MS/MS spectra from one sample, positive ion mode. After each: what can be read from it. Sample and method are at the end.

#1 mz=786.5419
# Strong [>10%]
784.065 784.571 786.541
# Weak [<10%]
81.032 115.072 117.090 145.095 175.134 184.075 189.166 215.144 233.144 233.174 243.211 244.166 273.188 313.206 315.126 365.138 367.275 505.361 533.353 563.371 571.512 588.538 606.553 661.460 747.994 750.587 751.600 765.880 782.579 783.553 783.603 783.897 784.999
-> Tentative composition C46H77NO7P+. A better scan would help confirm this. RT 511 s.

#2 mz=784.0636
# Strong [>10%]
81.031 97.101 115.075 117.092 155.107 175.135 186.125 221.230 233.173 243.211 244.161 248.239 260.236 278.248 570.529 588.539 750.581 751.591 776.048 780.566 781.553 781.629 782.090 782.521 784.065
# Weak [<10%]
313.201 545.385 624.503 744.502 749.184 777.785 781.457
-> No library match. No formula scored well. Low-mass fragments fit 155.107 C9H15O2+, 97.101 C7H13+. RT 512 s.

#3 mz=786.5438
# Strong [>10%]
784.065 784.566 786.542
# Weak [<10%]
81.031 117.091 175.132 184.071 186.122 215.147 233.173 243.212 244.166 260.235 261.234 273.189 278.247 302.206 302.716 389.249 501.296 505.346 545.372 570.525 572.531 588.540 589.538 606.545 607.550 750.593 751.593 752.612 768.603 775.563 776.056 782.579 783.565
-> Tentative composition C46H77NO7P+. A better scan would help confirm this. RT 512 s.

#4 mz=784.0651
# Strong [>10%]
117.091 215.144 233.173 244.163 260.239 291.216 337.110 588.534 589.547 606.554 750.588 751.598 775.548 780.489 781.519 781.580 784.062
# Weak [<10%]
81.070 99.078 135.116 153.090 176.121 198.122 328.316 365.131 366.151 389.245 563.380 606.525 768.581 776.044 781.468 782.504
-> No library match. No formula scored well. Low-mass fragments fit 135.116 C10H15+, 81.070 C6H9+. RT 512 s.

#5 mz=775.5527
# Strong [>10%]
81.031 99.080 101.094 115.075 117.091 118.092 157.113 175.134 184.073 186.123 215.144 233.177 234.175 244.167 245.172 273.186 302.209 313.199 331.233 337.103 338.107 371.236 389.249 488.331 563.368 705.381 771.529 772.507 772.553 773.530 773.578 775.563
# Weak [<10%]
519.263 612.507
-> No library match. No formula scored well. Low-mass fragments fit 117.091 C6H13O2+, 115.075 C6H11O2+. RT 512 s.

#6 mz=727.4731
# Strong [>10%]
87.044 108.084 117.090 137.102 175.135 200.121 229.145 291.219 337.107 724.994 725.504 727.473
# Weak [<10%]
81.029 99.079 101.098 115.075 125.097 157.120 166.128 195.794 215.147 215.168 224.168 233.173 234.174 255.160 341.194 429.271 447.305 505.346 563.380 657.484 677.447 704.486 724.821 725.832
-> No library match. No formula scored well. Low-mass fragments fit 115.075 C6H11O2+, 87.044 C4H7O2+. RT 513 s.

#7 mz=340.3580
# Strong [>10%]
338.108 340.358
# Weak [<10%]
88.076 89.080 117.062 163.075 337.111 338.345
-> Tentative composition C22H46NO+. A better scan would help confirm this. RT 514 s.

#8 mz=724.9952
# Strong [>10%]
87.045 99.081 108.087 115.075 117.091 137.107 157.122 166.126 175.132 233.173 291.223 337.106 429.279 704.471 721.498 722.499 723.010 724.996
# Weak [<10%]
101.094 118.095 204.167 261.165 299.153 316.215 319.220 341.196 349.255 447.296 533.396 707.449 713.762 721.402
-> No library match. No formula scored well. Low-mass fragments fit 137.107 C8H13N2+, 115.075 C6H11O2+, 87.045 C4H7O2+. RT 514 s.

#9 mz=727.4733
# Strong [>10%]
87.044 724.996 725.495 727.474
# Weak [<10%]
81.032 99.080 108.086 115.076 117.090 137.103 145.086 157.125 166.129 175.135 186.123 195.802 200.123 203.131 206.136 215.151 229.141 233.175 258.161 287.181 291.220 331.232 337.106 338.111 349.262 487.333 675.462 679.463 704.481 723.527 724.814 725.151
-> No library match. No formula scored well. Low-mass fragments fit 115.076 C6H11O2+, 87.044 C4H7O2+. RT 515 s.

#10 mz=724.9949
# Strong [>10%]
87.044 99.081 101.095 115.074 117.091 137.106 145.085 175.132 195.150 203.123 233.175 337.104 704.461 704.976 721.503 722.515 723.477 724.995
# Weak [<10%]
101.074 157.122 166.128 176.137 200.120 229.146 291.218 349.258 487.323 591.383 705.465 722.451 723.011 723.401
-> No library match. No formula scored well. Low-mass fragments fit 157.122 C9H17O2+, 117.091 C6H13O2+, 99.081 C6H11O+, 87.044 C4H7O2+. RT 515 s.

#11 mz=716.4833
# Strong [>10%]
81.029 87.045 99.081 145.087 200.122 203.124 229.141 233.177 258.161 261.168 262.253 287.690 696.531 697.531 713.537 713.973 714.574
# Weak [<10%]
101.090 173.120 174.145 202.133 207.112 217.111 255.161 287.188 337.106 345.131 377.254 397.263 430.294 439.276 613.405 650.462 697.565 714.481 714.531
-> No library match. No formula scored well. Low-mass fragments fit 99.081 C6H11O+, 87.045 C4H7O2+. RT 515 s.

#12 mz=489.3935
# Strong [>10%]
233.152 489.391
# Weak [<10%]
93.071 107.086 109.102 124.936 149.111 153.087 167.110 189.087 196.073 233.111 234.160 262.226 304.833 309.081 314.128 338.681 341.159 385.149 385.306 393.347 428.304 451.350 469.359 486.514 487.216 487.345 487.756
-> Tentative composition C31H53O4+. RT 515 s.

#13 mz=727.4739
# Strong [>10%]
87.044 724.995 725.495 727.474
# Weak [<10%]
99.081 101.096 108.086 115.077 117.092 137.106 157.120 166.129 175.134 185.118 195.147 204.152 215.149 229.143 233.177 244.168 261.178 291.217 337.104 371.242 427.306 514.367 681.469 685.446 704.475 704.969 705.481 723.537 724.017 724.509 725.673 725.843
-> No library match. No formula scored well. Low-mass fragments fit 117.092 C6H13O2+, 99.081 C6H11O+, 87.044 C4H7O2+. RT 516 s.

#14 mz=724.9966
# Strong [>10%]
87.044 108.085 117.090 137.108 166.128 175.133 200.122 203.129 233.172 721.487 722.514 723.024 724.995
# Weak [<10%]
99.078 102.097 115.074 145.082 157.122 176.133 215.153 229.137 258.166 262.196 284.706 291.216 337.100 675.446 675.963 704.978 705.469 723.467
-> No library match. No formula scored well. Low-mass fragments fit 137.108 C8H13N2+, 87.044 C4H7O2+. RT 517 s.

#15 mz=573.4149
# Strong [>10%]
317.173 [C19H25O4+] 318.178 337.111 571.391 571.461 573.416 [C35H57O6+ (precursor)]
# Weak [<10%]
81.072 95.085 [C7H11+] 107.085 [C8H11+] 155.099 171.937 173.031 183.126 221.082 [C12H13O4+] 235.105 241.159 [C17H21O+] 245.140 261.107 289.979 307.176 311.294 [C20H39O2+] 315.159 [C19H23O4+] 319.184 337.224 365.127 366.146 369.233 371.231 405.374 [C27H49O2+] 413.380 433.326 494.770 499.355 539.429 553.504 570.451
-> Tentative composition C35H57O6+. A better scan would help confirm this. RT 519 s.

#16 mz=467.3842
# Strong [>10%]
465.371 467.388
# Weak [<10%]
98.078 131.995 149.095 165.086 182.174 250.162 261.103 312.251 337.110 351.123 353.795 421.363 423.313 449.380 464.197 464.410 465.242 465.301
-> Tentative composition C30H52NaO2+. A better scan would help confirm this. RT 519 s.

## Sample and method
Organism or sample type: Homo sapiens
Acquired on: maXis
Preparation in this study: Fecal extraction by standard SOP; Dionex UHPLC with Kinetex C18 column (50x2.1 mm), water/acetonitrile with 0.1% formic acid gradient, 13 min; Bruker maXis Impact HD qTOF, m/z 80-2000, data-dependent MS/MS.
Material: feces
Title: Danone fermentation study
